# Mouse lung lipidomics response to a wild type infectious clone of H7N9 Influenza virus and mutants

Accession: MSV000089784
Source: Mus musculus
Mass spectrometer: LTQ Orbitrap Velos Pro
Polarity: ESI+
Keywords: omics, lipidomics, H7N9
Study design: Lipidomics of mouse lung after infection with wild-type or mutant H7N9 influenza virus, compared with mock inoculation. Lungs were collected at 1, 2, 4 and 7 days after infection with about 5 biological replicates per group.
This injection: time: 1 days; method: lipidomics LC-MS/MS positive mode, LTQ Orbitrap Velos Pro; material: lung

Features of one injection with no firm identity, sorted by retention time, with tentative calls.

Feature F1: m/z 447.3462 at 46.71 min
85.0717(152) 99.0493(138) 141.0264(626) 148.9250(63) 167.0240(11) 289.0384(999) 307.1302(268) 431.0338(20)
Tentative composition C28H47O4+. This scan alone may not settle the call. Much of the strong signal is not assigned to this ion.

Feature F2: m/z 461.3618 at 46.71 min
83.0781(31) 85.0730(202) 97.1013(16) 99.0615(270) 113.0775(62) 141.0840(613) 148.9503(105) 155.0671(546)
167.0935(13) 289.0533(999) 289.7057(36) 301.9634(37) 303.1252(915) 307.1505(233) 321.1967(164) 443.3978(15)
Tentative composition C29H49O4+. Another ion of the same compound would help confirm this. Much of the strong signal is not assigned to this ion.

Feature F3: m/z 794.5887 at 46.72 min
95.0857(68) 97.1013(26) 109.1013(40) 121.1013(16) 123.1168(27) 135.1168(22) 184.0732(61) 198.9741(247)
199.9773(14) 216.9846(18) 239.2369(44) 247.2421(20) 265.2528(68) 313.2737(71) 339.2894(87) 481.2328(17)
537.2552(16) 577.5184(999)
Tentative composition C42H85NO10P+.
Peak assignments: 577.5184: C37H69O4+; 339.2894: C21H39O3+; 313.2737: C19H37O3+; 265.2528: C18H33O+; 239.2369: C16H31O+; 184.0732: C5H15NO4P+; 109.1013: C8H13+; 95.0857: C7H11+

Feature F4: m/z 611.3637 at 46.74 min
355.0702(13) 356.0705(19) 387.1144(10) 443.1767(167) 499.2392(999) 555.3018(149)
Tentative composition C40H52O3P+. Likely class: Benzene and substituted derivatives.
Peak assignments: 555.3018: C36H44O3P+; 499.2392: C32H36O3P+; 443.1767: C28H28O3P+
Chance of each structure for C40H51O3P [M+H]+: CC(C)(C)c1ccc(OP(Oc2ccc(-c3ccccc3)cc2)Oc2ccc(C(C)(C)C)cc2C(C)(C)C)c(C(C)(C)C)c1 (in silico) (10%); other (90%)

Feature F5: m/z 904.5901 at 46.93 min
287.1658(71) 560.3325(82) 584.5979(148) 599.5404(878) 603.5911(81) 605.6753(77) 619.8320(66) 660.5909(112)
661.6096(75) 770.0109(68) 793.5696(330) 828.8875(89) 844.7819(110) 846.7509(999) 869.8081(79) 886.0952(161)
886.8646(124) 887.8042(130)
Tentative composition C47H87NO13P+.

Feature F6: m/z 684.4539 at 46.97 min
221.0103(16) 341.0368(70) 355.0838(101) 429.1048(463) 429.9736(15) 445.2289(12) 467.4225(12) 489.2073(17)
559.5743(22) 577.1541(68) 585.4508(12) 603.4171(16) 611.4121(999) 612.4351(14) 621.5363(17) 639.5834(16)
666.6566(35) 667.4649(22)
Likely siloxane background ion. This scan alone may not settle the call.

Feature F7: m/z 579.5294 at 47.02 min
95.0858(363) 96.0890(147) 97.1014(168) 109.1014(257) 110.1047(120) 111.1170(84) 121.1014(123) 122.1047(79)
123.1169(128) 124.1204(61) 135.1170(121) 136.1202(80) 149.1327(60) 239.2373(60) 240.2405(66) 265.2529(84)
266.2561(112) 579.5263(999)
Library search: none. No confident formula. By mass alone: 149.1327 C11H17+, 135.1170 C10H15+, 123.1169 C9H15+, 121.1014 C9H13+, 111.1170 C8H15+, 109.1014 C8H13+, 97.1014 C7H13+, 95.0858 C7H11+.

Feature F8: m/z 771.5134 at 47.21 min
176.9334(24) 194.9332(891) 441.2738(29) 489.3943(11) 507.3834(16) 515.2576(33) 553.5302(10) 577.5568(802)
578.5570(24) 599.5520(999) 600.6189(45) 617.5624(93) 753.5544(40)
Tentative composition C40H77NaO10P+.
Peak assignments: 599.5520: C37H76O3P+; 577.5568: C38H73O3+; 194.9332: C3O8P+

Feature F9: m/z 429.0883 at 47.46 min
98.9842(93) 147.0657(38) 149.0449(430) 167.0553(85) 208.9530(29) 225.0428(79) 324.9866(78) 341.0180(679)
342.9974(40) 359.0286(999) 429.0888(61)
Likely siloxane background ion.

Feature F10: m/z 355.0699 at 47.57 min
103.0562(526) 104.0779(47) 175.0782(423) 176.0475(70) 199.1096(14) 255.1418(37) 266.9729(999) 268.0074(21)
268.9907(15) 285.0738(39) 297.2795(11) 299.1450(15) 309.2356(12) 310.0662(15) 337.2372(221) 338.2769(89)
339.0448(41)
Likely inorganic or metal-containing ion.

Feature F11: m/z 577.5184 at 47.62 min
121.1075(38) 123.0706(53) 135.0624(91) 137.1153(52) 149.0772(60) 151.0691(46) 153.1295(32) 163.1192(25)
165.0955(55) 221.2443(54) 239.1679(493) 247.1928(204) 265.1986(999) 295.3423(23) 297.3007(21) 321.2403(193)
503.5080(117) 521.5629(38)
Composition C37H69O4+; not identified further. This scan alone may not settle the call.

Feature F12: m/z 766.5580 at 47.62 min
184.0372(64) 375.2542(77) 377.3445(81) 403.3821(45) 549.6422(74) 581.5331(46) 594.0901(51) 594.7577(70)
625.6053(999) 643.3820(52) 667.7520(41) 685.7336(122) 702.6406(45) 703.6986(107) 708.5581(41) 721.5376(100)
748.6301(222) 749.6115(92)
Tentative composition C40H81NO10P+.

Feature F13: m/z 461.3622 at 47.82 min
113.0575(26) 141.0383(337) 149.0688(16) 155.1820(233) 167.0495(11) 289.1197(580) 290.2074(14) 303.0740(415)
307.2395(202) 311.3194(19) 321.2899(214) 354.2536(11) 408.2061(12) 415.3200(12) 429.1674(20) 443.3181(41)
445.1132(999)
Tentative composition C29H49O4+. This scan alone may not settle the call. Much of the strong signal is not assigned to this ion.

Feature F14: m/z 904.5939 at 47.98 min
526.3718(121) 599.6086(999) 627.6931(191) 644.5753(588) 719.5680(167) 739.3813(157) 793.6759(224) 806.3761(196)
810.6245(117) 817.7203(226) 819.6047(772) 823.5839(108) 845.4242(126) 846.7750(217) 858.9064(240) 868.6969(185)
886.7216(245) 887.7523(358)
Tentative composition C47H87NO13P+. This scan alone may not settle the call.

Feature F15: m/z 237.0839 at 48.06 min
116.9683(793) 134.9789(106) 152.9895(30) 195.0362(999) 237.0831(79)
Probably not a sample metabolite as such: calcium adduct ion, CaC8H21O3S+.

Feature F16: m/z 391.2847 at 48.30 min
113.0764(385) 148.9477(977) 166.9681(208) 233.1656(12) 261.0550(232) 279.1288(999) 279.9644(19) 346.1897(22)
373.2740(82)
Tentative composition C24H39O4+. This scan alone may not settle the call. Much of the strong signal is not assigned to this ion.

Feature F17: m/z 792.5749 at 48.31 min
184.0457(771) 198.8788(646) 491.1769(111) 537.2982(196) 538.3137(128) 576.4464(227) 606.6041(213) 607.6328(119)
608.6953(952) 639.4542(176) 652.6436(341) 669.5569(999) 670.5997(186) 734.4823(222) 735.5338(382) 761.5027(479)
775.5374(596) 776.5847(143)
Tentative composition C42H83NO10P+.

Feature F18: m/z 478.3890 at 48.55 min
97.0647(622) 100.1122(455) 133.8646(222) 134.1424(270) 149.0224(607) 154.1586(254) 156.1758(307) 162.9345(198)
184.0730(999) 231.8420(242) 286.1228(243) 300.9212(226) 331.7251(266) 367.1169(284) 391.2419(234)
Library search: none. No confident formula. By mass alone: 154.1586 C10H20N+, 100.1122 C6H14N+, 97.0647 C6H9O+.

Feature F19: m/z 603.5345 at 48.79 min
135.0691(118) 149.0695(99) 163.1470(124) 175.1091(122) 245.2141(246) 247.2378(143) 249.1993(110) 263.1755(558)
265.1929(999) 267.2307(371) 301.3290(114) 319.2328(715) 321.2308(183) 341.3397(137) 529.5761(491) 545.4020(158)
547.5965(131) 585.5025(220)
Tentative composition C39H71O4+.

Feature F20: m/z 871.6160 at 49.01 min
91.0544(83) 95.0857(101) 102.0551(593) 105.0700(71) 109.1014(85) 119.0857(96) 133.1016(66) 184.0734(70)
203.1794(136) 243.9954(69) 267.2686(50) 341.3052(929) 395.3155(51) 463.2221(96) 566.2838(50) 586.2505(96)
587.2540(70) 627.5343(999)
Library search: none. No confident formula. By mass alone: 133.1016 C10H13+, 119.0857 C9H11+, 109.1014 C8H13+, 105.0700 C8H9+, 102.0551 C4H8NO2+, 95.0857 C7H11+, 91.0544 C7H7+.

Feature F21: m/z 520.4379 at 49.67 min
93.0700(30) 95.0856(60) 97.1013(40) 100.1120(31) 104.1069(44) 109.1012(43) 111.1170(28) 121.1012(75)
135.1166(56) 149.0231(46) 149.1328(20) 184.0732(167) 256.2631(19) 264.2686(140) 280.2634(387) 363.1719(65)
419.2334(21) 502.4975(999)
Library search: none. No confident formula. By mass alone: 135.1166 C10H15+, 121.1012 C9H13+, 95.0856 C7H11+.

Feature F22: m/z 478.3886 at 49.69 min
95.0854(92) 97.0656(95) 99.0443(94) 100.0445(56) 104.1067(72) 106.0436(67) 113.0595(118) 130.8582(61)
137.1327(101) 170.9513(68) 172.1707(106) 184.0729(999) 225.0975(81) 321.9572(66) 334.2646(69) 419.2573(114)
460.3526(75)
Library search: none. No confident formula. By mass alone: 137.1327 C10H17+, 104.1067 C5H14NO+, 99.0443 C5H7O2+, 97.0656 C6H9O+, 95.0854 C7H11+.

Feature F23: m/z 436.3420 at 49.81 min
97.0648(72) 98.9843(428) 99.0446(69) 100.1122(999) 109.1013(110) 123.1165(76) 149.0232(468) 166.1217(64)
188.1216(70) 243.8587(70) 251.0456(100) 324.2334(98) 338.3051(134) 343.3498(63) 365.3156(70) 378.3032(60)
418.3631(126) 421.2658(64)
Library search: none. No confident formula. By mass alone: 123.1165 C9H15+, 109.1013 C8H13+, 100.1122 C6H14N+, 99.0446 C5H7O2+, 97.0648 C6H9O+.

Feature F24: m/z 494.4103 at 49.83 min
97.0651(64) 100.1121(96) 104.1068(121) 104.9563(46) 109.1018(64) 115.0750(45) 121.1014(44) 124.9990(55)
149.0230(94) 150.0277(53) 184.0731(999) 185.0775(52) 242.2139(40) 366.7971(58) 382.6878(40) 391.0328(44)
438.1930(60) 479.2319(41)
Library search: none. No confident formula. By mass alone: 109.1018 C8H13+, 104.1068 C5H14NO+, 100.1121 C6H14N+, 97.0651 C6H9O+.

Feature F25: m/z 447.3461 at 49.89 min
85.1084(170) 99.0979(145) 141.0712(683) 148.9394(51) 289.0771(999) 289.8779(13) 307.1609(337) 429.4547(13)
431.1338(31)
Tentative composition C28H47O4+. This scan alone may not settle the call. Much of the strong signal is not assigned to this ion.
